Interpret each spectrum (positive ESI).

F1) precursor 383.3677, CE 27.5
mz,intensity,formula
81.0700,100,C6H9+
383.3673,90,precursor
147.1171,77,C11H15+
91.9521,63,
109.1015,59,C8H13+
161.1323,52,C12H17+
135.1171,48,C10H15+
95.0857,39,C7H11+
247.2411,35,C18H31+
189.1648,34,C14H21+
121.1016,32,C9H13+
303.2959,30,
137.1340,30,C10H17+
126.1173,30,
154.9378,27,
122.0714,27,
119.0862,25,C9H11+
64.0838,25,
What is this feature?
The ion is C28H47+. Likely class: Steroids and steroid derivatives. This scan alone may not settle the call. Eluted at 22.4 min.
Chance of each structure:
Campesterol, CC(C)C(C)CCC(C)C1CCC2C3CC=C4CC(O)CCC4(C)C3CCC12C as [M+H-H2O]+, p=0.10
6alpha-hydroxycampestanol, CC(C)C(C)CCC(C)C1CCC2C3CC(O)C4CC(O)CCC4(C)C3CCC12C as [M+H-2H2O]+, p=0.05
something else, p=0.85

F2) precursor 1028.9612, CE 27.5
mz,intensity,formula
731.6924,100,C48H91O4+
95.0858,63,C7H11+
81.0702,53,C6H9+
109.1017,45,C8H13+
91.9489,35,
83.0857,33,C6H11+
263.2379,30,C18H31O+
97.1012,29,C7H13+
729.6702,21,C47H87NO4+•
91.9540,21,
727.6575,19,C48H87O4+
1015.8752,18,
493.7915,18,
769.0577,17,
85.1018,17,C6H13+
251.7680,17,
123.1173,17,C9H15+
411.3959,15,
88.0968,15,
107.0862,15,C8H11+
What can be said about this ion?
Best ion formula, uncertain: C66H126NO6+. Eluted at 22.4 min.

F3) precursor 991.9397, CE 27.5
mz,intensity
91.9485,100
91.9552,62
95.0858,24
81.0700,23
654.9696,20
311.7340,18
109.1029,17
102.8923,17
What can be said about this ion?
Best ion formula, uncertain: C62H123N2O6+. Another ion of the same compound would help confirm this. Much of the strong signal is not assigned to this ion. Eluted at 22.3 min.

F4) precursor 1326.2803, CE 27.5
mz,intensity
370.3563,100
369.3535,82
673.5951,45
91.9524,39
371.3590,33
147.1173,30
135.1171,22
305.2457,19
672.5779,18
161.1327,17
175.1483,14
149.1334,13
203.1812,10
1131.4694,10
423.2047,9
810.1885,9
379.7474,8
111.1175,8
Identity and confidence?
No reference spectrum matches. No formula scored well. By mass alone: 161.1327 C12H17+, 149.1334 C11H17+, 147.1173 C11H15+, 135.1171 C10H15+, 111.1175 C8H15+. Eluted at 22.4 min.

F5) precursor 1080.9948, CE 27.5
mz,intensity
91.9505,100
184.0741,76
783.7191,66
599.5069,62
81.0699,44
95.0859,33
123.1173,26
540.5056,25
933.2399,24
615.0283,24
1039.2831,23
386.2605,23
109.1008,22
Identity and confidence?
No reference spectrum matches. No formula scored well. By mass alone: 123.1173 C9H15+, 95.0859 C7H11+, 81.0699 C6H9+. Eluted at 22.5 min.

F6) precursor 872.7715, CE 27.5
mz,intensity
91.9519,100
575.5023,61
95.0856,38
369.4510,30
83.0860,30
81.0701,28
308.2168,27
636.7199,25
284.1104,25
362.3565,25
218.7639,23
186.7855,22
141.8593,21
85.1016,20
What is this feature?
Best ion formula, uncertain: C55H102NO6+. The spectrum may be mixed. Eluted at 22.3 min.

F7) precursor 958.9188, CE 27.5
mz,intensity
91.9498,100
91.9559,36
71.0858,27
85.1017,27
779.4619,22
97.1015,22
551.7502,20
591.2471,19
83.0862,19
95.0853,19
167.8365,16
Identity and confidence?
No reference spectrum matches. No formula scored well. By mass alone: 97.1015 C7H13+, 85.1017 C6H13+, 83.0862 C6H11+, 71.0858 C5H11+. Eluted at 22.4 min.

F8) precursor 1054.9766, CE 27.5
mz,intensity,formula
91.9500,100,
757.7058,47,C50H93O4+
95.0859,44,C7H11+
601.5179,43,C39H69O4+
81.0703,39,C6H9+
755.6844,28,C49H89NO4+•
97.1019,28,C7H13+
83.0856,22,C6H11+
234.9230,22,
184.0737,21,C9H12O4+•
611.5129,20,
Annotation?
The ion is C68H128NO6+. Likely class: Glycerolipids. Eluted at 22.4 min.

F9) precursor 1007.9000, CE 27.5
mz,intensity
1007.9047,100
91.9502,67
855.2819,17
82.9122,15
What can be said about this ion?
The ion is C64H120NaO6+. Another ion of the same compound would help confirm this. Eluted at 22.4 min.

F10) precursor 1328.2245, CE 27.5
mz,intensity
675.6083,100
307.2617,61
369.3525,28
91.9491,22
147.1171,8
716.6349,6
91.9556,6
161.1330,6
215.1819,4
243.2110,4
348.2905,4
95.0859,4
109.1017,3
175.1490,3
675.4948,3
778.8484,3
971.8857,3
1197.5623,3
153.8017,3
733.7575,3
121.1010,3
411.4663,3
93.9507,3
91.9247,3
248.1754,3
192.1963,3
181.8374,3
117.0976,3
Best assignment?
Best ion formula, uncertain: C90H160NaO4+. Much of the strong signal is not assigned to this ion. Eluted at 22.4 min.

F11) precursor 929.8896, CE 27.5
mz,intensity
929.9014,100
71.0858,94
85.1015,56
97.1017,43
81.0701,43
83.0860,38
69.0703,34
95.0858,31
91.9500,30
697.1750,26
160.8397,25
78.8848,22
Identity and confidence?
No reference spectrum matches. No formula scored well. By mass alone: 97.1017 C7H13+, 95.0858 C7H11+, 85.1015 C6H13+, 83.0860 C6H11+, 81.0701 C6H9+, 71.0858 C5H11+, 69.0703 C5H9+. Eluted at 22.4 min.

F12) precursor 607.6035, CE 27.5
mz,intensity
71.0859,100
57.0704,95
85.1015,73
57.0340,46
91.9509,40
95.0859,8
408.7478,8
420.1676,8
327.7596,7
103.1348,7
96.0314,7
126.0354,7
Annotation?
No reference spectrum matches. Tentative formulas, best first: C40H79O3+ 0.62. If right, neutral C40H78O3, [M+H]+. If C40H79O3+: fragment formulas: 95.0859 C7H11+, 85.1015 C6H13+, 71.0859 C5H11+, 57.0704 C4H9+, 57.0340 C3H5O+. Eluted at 22.4 min.

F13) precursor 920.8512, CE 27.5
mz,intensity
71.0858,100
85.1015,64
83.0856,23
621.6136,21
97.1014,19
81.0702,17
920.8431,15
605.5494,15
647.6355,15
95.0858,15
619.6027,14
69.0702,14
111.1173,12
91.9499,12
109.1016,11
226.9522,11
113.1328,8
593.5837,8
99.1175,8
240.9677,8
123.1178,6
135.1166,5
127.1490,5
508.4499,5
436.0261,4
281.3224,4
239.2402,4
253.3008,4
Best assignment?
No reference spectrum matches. No formula scored well. By mass alone: 123.1178 C9H15+, 113.1328 C8H17+, 111.1173 C8H15+, 109.1016 C8H13+, 99.1175 C7H15+, 97.1014 C7H13+, 95.0858 C7H11+, 85.1015 C6H13+, 83.0856 C6H11+, 81.0702 C6H9+, 71.0858 C5H11+, 69.0702 C5H9+. The spectrum may be mixed. Eluted at 22.4 min.

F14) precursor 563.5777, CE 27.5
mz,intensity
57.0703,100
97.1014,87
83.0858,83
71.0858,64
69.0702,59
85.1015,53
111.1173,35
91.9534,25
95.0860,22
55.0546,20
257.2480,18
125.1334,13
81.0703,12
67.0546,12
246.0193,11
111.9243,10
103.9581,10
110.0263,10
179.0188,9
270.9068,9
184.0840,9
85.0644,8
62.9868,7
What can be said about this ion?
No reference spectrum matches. Tentative formulas, best first: C38H75O2+ 0.52. If right, neutral C38H74O2, [M+H]+. If C38H75O2+: fragments: 257.2480 C16H33O2+, 125.1334 C9H17+, 111.1173 C8H15+, 97.1014 C7H13+, 95.0860 C7H11+, 85.1015 C6H13+, 85.0644 C5H9O+, 83.0858 C6H11+, 81.0703 C6H9+, 71.0858 C5H11+, 69.0702 C5H9+, 67.0546 C5H7+, 57.0703 C4H9+, 55.0546 C4H7+. Eluted at 22.4 min.

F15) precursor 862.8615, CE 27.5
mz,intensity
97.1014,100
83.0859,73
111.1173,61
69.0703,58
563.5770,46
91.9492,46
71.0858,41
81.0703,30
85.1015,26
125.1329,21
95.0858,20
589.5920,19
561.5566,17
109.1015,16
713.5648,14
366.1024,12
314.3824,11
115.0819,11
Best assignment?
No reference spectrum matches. No formula scored well. By mass alone: 125.1329 C9H17+, 111.1173 C8H15+, 109.1015 C8H13+, 97.1014 C7H13+, 95.0858 C7H11+, 85.1015 C6H13+, 83.0859 C6H11+, 81.0703 C6H9+, 71.0858 C5H11+, 69.0703 C5H9+. Eluted at 22.5 min.

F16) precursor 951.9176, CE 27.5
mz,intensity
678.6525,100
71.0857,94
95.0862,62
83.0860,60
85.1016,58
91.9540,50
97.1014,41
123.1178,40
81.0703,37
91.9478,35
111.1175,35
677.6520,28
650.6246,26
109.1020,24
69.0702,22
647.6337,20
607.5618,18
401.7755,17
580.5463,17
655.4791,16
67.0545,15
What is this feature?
Best ion formula, uncertain: C60H120NO6+. The spectrum may be mixed. Eluted at 22.4 min.

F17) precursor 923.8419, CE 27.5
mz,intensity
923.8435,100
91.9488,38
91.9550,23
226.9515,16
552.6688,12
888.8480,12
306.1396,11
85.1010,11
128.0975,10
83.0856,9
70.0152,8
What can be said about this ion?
Best ion formula, uncertain: C59H112NaO5+. Another ion of the same compound would help confirm this. Eluted at 22.4 min.

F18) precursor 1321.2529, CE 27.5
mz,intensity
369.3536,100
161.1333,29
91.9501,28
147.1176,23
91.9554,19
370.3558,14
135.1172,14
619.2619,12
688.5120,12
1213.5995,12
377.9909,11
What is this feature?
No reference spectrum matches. No formula scored well. By mass alone: 161.1333 C12H17+, 147.1176 C11H15+, 135.1172 C10H15+. Eluted at 22.4 min.

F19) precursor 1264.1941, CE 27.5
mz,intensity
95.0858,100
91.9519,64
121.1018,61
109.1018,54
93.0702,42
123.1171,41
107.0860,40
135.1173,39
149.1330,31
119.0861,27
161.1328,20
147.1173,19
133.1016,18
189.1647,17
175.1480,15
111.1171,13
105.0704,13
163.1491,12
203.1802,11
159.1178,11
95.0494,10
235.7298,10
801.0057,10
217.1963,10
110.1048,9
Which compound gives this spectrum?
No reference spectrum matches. No formula scored well. By mass alone: 163.1491 C12H19+, 161.1328 C12H17+, 159.1178 C12H15+, 149.1330 C11H17+, 147.1173 C11H15+, 135.1173 C10H15+, 133.1016 C10H13+, 123.1171 C9H15+, 121.1018 C9H13+, 119.0861 C9H11+, 111.1171 C8H15+, 109.1018 C8H13+, 107.0860 C8H11+, 105.0704 C8H9+, 95.0858 C7H11+, 93.0702 C7H9+. Eluted at 22.4 min.

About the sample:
Species: Mus musculus
Mass spectrometer: Thermo Q Exactive Orbitrap
Run details: treatment: vehicle; material: blood plasma; medium: control diet; chromatography: Reversed phase; Thermo Acclaim C30 (150 x 2.1mm,3um); diet: ctrl; sample source: Plasma
Study: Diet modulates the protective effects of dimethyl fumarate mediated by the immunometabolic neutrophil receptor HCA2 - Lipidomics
